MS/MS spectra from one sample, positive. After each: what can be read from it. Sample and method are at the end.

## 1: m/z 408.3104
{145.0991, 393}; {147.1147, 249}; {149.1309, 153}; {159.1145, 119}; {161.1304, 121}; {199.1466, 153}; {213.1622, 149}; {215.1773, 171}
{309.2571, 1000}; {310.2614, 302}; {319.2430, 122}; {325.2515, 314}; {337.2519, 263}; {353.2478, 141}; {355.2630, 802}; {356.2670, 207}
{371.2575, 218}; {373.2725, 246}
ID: Ion formula C24H42NO4+; adduct and structure open. It comes off at 292 s.

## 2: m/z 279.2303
{79.0527, 272} = C6H7+; {81.0682, 640} = C6H9+; {83.0839, 273} = C6H11+; {91.0521, 214} = C7H7+; {93.0682, 306} = C7H9+; {95.0837, 857} = C7H11+; {97.0630, 188} = C6H9O+; {97.0987, 219}
{105.0674, 308} = C8H9+; {107.0833, 324} = C8H11+; {109.0982, 470}; {119.0837, 393} = C9H11+; {121.0991, 335} = C9H13+; {131.0832, 176} = C10H11+; {133.1001, 231} = C10H13+; {147.1144, 300} = C11H15+
{149.0206, 1000}; {149.1303, 196} = C11H17+
ID: Ion formula C18H31O2+; adduct and structure open. Estimated probability 1.00. It comes off at 354 s.

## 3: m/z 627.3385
{180.1003, 460} = C10H14NO2+; {289.1529, 132} = C16H21N2O3+; {301.1523, 140} = C17H21N2O3+; {303.1687, 148}; {359.1591, 132} = C24H23O3+; {361.1747, 108} = C24H25O3+; {363.1541, 118} = C23H23O4+; {377.1693, 1000}
{378.1740, 246}; {466.2331, 502} = C31H32NO3+; {467.2362, 145}; {484.2435, 337} = C31H34NO4+; {485.2458, 148}; {500.2384, 190} = C31H34NO5+; {502.2557, 927} = C31H36NO5+; {503.2562, 287}
{591.3165, 197}; {609.3312, 119}
ID: C33H47N4O8+; most likely C33H46N4O8 as [M+H]+. No structure assigned. Estimated probability 0.77. It comes off at 241 s.

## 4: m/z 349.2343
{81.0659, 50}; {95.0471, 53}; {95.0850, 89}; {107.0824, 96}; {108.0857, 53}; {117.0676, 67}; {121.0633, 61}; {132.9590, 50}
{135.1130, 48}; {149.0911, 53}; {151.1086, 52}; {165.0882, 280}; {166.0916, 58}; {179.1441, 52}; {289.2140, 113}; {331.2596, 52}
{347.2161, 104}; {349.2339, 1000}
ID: Tentative composition C21H33O4+. It comes off at 324 s.

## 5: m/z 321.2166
{83.0834, 87} = C6H11+; {91.0527, 80} = C7H7+; {108.0769, 93}; {109.1002, 98} = C8H13+; {126.0903, 85} = C7H12NO+; {134.0942, 109} = C9H12N+; {136.1094, 958} = C9H14N+; {137.1150, 108}
{151.1107, 98} = C10H15O+; {164.0653, 95}; {178.1213, 146} = C11H16NO+; {180.0989, 87} = C10H14NO2+; {194.1148, 345} = C11H16NO2+; {196.1321, 1000} = C11H18NO2+; {197.1337, 115}; {228.2311, 114}
{243.1150, 119}; {261.1953, 128} = C16H25N2O+
ID: Tentative composition C18H29N2O3+. Estimated probability 0.66. It comes off at 243 s.

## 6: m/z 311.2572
{67.0527, 202} = C5H7+; {69.0677, 137}; {79.0523, 215} = C6H7+; {81.0688, 461} = C6H9+; {83.0842, 128} = C6H11+; {91.0522, 269} = C7H7+; {93.0680, 500} = C7H9+; {95.0828, 1000}
{105.0688, 129} = C8H9+; {107.0827, 292}; {109.0990, 498} = C8H13+; {121.0989, 300} = C9H13+; {133.0987, 81} = C10H13+; {135.1149, 308} = C10H15+; {137.1312, 83} = C10H17+; {147.1172, 114}
{149.1306, 83} = C11H17+; {163.1463, 106} = C12H19+
ID: Ion formula C19H35O3+; adduct and structure open. Likely class: Fatty Acyls. Estimated probability 1.00. It comes off at 351 s.

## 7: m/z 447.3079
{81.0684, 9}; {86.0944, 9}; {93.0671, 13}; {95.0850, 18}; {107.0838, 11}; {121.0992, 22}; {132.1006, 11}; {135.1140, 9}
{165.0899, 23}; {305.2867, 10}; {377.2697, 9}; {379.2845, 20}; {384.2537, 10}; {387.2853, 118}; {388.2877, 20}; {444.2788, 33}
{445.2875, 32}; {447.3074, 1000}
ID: Mass differences fit C2H4O2 to 387.2853. By mass alone: 95.0850 C7H11+, 86.0944 C5H12N+. It comes off at 419 s.

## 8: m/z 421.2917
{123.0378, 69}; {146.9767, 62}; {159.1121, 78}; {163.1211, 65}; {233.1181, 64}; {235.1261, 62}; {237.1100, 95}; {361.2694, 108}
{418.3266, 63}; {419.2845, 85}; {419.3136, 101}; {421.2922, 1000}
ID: Tentative composition C25H41O5+. This ion alone may not settle the call. It comes off at 416 s.

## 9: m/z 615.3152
{146.0555, 59}; {148.0712, 58}; {198.0559, 29}; {202.0817, 527} = C10H13NNaO2+; {203.0851, 60}; {281.1606, 37}; {311.1347, 28}; {313.1509, 1000}
{314.1540, 167}; {315.1664, 232}; {316.1697, 40}; {325.1511, 498}; {326.1544, 96}; {327.1665, 80}; {367.1614, 28}; {490.2306, 41}
{492.2448, 36}; {615.3150, 204} = C33H44N4NaO6+ precursor
ID: [M+Na]+ of C33H44N4O6; a weak lead is Urobilinogen, CCC1=C(C)C(Cc2[nH]c(Cc3[nH]c(CC4NC(=O)C(C)=C4CC)c(C)c3CCC(=O)O)c(CCC(=O)O)c2C)NC1=O or something close to it. Estimated probability 0.51. It comes off at 273 s.
Structure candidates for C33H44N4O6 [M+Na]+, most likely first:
  Urobilinogen, CCC1=C(C)C(Cc2[nH]c(Cc3[nH]c(CC4NC(=O)C(C)=C4CC)c(C)c3CCC(=O)O)c(CCC(=O)O)c2C)NC1=O: 0.48
  CCC1=C(C)C(Cc2[nH]c(Cc3[nH]c(CC4NC(=O)C(CC)=C4C)c(C)c3CCC(=O)O)c(CCC(=O)O)c2C)NC1=O: 0.16
  not listed: 0.36

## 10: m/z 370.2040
{107.0829, 232}; {109.0992, 240} = C8H13+; {119.0830, 318} = C9H11+; {132.0092, 930} = C4H6NO2S+; {133.0988, 244} = C10H13+; {145.0995, 296} = C11H13+; {147.1152, 261} = C11H15+; {159.1143, 250} = C12H15+
{161.1304, 191} = C12H17+; {199.1452, 185} = C15H19+; {213.1611, 256} = C16H21+; {239.1772, 181} = C18H23+; {254.2005, 189}; {264.1750, 239} = C16H26NS+; {310.1815, 494} = C17H28NO2S+; {324.1991, 289}
{355.2623, 1000}; {370.2030, 246} = C19H32NO4S+ precursor
ID: Tentative composition C19H32NO4S+. Estimated probability 0.61. It comes off at 270 s.

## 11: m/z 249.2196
{67.0539, 340} = C5H7+; {79.0529, 347} = C6H7+; {81.0685, 700} = C6H9+; {91.0517, 275}; {93.0677, 431} = C7H9+; {95.0831, 1000}; {105.0672, 155}; {107.0835, 360} = C8H11+
{109.0999, 459} = C8H13+; {119.0830, 119} = C9H11+; {121.0989, 260} = C9H13+; {123.1148, 124} = C9H15+; {133.0981, 168}; {135.1141, 360} = C10H15+; {147.1143, 133} = C11H15+; {149.1308, 139} = C11H17+
{161.1324, 106}; {249.2186, 152} = C17H29O+ precursor
ID: Ion formula C17H29O+; adduct and structure open. Estimated probability 1.00. It comes off at 296 s.

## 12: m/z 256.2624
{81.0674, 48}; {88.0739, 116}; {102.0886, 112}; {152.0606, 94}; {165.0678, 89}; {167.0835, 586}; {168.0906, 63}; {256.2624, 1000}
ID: Tentative composition C16H34NO+. It comes off at 388 s.

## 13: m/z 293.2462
{67.0534, 258} = C5H7+; {79.0521, 169} = C6H7+; {81.0683, 936} = C6H9+; {91.0521, 174} = C7H7+; {93.0677, 187} = C7H9+; {95.0468, 202} = C6H7O+; {95.0842, 1000} = C7H11+; {105.0663, 131}
{107.0839, 177} = C8H11+; {109.0637, 105} = C7H9O+; {109.0995, 256} = C8H13+; {113.0567, 316}; {119.0825, 165}; {121.0992, 296} = C9H13+; {123.1143, 139} = C9H15+; {131.0845, 158} = C10H11+
{145.0990, 133} = C11H13+; {149.1303, 121} = C11H17+
ID: Tentatively the lipid FA 18:3 methyl ester (C19H32O2, [M+H]+). Estimated probability 0.80. It comes off at 374 s.

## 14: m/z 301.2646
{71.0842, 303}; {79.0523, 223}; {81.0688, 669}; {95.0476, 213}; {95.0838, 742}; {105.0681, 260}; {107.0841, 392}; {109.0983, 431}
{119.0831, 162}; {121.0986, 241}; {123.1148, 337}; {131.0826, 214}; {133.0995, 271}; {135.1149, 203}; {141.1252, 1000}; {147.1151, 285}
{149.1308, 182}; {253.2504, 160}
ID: By mass alone: 107.0841 C8H11+, 81.0688 C6H9+, 71.0842 C5H11+. It comes off at 366 s.

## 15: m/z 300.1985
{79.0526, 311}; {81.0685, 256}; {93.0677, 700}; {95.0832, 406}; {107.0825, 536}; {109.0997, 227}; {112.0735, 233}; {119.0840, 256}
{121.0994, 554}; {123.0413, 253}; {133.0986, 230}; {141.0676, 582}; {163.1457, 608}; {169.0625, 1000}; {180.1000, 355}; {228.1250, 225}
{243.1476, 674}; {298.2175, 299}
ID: By mass alone: 121.0994 C9H13+, 109.0997 C8H13+. It comes off at 263 s.

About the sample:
Organism or sample type: Homo sapiens
Acquired on: maXis
This injection: method: positive polarity, maXis Q-TOF; material: homogenized human fecal material
Dataset: NIST Human Fecal Material Standards Positive Polarity Q-TOF
